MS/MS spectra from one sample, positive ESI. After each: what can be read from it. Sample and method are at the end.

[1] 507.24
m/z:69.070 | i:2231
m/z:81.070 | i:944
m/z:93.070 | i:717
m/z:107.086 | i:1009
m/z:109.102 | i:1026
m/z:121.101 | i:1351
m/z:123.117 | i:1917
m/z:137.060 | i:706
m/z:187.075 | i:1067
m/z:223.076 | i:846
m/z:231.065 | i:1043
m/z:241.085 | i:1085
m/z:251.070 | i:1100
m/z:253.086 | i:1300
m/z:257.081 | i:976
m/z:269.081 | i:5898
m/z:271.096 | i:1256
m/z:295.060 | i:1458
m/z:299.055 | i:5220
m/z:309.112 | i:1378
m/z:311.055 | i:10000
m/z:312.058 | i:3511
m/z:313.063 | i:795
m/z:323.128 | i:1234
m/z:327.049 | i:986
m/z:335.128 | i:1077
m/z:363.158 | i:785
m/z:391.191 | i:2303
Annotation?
Low-mass fragments fit 123.117 C9H15+, 109.102 C8H13+, 107.086 C8H11+, 93.070 C7H9+, 81.070 C6H9+, 69.070 C5H9+. RT 346 s.

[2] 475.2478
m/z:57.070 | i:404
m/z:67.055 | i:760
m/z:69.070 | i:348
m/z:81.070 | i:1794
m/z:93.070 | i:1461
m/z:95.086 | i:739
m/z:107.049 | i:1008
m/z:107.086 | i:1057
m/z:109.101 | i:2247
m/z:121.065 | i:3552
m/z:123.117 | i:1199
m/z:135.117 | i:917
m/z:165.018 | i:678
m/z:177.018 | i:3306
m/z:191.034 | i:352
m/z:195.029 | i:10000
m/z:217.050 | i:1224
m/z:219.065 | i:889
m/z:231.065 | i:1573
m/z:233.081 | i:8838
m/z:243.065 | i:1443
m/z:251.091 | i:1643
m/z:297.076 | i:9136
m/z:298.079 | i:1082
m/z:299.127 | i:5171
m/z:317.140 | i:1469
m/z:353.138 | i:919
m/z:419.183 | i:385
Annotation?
Low-mass fragments fit 135.117 C10H15+, 123.117 C9H15+, 121.065 C8H9O+, 109.101 C8H13+, 107.086 C8H11+, 107.049 C7H7O+, 95.086 C7H11+, 93.070 C7H9+, 81.070 C6H9+, 67.055 C5H7+. RT 347 s.

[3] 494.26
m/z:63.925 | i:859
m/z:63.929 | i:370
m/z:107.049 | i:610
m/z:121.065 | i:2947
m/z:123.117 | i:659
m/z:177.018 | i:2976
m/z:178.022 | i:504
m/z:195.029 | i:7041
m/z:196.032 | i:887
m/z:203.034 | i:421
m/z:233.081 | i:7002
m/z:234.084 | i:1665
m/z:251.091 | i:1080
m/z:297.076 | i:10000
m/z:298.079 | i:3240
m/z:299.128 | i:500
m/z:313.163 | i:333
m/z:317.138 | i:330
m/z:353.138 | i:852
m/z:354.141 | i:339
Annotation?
Likely formula C30H36O6 ([M+H]+, ion C30H37O6+). What was isolated is the M+1 isotope of that ion. RT 349 s.

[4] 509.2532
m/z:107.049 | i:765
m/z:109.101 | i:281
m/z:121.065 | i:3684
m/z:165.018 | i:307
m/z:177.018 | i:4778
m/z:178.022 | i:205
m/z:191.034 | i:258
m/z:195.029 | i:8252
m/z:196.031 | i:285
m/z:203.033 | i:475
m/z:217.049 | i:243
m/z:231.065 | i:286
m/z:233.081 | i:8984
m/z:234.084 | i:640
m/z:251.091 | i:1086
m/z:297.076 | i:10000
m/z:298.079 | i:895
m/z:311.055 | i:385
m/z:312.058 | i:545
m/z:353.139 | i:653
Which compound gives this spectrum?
Low-mass fragments fit 121.065 C8H9O+, 107.049 C7H7O+. RT 345 s.

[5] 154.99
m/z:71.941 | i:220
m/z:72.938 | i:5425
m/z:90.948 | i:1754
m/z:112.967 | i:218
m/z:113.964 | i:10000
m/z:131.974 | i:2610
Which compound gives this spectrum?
Likely inorganic or metal-containing ion. RT 347 s.

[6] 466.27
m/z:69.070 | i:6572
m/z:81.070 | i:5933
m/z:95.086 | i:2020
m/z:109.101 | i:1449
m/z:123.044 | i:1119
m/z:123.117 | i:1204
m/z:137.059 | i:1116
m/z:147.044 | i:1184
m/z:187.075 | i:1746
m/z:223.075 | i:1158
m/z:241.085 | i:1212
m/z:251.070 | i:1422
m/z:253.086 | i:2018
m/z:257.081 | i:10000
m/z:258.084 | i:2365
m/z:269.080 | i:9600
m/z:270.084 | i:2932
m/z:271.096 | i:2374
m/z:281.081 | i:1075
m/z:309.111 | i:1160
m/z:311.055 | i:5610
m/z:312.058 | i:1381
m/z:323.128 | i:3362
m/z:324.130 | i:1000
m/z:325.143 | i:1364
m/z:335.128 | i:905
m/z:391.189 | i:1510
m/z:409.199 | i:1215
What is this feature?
Low-mass fragments fit 123.117 C9H15+, 123.044 C7H7O2+, 109.101 C8H13+, 95.086 C7H11+, 81.070 C6H9+, 69.070 C5H9+. RT 347 s.

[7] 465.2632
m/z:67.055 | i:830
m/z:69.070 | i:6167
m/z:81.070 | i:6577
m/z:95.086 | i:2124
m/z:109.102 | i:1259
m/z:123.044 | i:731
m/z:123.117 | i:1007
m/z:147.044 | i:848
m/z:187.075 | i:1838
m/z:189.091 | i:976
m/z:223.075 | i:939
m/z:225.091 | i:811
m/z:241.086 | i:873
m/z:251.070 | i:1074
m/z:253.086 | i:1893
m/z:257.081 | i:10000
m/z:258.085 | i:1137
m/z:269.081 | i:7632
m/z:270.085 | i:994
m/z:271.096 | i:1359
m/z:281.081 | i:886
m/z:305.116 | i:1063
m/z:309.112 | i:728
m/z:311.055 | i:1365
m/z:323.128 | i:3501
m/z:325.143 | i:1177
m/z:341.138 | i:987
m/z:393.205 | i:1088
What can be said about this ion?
Low-mass fragments fit 123.117 C9H15+, 123.044 C7H7O2+, 109.102 C8H13+, 95.086 C7H11+, 81.070 C6H9+, 69.070 C5H9+. RT 346 s.

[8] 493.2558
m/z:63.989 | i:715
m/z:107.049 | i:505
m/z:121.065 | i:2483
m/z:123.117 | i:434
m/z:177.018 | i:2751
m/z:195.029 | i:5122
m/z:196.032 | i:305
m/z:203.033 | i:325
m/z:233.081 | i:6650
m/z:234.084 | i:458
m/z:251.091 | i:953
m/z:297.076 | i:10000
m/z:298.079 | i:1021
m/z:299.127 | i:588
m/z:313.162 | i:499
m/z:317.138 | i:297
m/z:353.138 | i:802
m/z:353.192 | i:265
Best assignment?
Low-mass fragments fit 121.065 C8H9O+, 107.049 C7H7O+. RT 349 s.

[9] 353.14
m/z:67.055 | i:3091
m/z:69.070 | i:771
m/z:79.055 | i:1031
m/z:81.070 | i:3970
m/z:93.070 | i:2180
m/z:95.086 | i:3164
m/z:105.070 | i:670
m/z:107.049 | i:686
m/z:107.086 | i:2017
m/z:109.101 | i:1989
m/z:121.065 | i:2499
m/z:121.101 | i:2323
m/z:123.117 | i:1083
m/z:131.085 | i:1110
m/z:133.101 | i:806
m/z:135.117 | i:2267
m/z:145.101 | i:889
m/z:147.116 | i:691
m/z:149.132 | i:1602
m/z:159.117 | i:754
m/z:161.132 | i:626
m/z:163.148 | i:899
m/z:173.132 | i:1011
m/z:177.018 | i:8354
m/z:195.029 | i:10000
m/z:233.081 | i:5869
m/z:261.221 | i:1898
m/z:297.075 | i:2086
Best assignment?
Low-mass fragments fit 173.132 C13H17+, 163.148 C12H19+, 161.132 C12H17+, 159.117 C12H15+, 149.132 C11H17+, 135.117 C10H15+, 133.101 C10H13+, 131.085 C10H11+, 123.117 C9H15+, 121.065 C8H9O+, 109.101 C8H13+, 107.086 C8H11+, 107.049 C7H7O+, 105.070 C8H9+, 95.086 C7H11+, 93.070 C7H9+, 81.070 C6H9+, 79.055 C6H7+, 69.070 C5H9+, 67.055 C5H7+. RT 344 s.

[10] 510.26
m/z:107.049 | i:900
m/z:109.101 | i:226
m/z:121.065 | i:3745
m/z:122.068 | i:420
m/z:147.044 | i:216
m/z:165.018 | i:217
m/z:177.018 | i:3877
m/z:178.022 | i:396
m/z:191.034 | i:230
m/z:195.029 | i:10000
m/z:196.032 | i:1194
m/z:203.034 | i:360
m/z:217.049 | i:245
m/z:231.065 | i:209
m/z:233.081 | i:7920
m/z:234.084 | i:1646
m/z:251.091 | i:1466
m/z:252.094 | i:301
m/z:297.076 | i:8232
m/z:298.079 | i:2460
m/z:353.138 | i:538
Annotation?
Low-mass fragments fit 121.065 C8H9O+, 107.049 C7H7O+. RT 345 s.

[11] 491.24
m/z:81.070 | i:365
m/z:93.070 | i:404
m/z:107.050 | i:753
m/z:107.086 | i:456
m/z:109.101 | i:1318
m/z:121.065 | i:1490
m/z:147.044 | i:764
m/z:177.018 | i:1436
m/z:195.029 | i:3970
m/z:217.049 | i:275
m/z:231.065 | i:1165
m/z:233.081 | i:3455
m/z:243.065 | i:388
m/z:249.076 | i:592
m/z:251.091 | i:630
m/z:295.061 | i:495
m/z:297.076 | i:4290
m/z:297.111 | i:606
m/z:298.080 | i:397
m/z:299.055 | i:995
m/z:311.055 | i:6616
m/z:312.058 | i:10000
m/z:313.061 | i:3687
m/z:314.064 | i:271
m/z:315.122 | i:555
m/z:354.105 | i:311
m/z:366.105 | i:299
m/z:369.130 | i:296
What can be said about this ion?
Low-mass fragments fit 121.065 C8H9O+, 109.101 C8H13+, 107.050 C7H7O+. RT 345 s.

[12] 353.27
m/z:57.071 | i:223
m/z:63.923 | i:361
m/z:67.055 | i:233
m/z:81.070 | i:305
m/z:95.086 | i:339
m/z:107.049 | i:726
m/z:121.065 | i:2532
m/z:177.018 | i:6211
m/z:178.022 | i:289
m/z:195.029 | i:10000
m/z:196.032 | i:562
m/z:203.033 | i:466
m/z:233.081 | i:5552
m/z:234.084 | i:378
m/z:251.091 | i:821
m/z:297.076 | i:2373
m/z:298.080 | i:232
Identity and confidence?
Low-mass fragments fit 121.065 C8H9O+, 107.049 C7H7O+. RT 346 s.

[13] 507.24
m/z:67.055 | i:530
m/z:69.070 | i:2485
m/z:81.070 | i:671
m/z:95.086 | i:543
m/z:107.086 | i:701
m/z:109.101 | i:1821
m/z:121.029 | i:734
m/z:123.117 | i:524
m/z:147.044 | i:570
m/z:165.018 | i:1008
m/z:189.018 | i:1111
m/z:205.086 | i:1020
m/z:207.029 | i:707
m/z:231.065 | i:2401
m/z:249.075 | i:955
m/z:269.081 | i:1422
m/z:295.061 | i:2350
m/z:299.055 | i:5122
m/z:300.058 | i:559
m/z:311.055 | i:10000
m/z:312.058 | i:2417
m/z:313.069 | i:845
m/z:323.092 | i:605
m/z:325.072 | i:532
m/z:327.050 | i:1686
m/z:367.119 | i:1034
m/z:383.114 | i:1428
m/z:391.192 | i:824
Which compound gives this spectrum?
Low-mass fragments fit 123.117 C9H15+, 109.101 C8H13+, 107.086 C8H11+, 95.086 C7H11+, 81.070 C6H9+, 69.070 C5H9+, 67.055 C5H7+. RT 349 s.

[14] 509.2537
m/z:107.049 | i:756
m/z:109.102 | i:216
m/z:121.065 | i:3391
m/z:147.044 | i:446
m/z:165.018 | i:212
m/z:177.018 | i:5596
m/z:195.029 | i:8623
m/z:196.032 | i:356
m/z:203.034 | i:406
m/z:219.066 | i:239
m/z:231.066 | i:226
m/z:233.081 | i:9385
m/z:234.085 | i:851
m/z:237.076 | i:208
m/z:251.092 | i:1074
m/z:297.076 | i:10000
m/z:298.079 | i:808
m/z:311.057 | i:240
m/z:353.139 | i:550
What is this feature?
Low-mass fragments fit 121.065 C8H9O+, 107.049 C7H7O+. RT 348 s.

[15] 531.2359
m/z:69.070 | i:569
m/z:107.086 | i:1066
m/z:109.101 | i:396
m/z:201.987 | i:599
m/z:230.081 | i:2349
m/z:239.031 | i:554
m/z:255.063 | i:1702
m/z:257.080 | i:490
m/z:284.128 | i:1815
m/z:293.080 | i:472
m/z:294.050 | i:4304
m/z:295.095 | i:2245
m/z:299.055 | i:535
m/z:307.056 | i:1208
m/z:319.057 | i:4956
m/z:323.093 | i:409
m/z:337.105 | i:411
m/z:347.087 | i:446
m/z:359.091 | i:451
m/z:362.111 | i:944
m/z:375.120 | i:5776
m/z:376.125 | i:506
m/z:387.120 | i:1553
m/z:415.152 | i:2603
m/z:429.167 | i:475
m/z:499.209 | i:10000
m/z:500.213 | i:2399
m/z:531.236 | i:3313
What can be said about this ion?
Low-mass fragments fit 107.086 C8H11+, 69.070 C5H9+. RT 345 s.

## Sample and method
Sample origin: Euphorbiaceae
Instrument: Q-Exactive Plus
Preparation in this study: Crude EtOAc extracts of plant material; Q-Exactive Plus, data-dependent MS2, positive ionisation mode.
Setting: New Caledonia
Method: Q-Exactive Plus, ddMS2, positive mode
Material: plant crude extract
Extract: ethyl acetate
Title: New Caledonian Euphorbiaceae part1
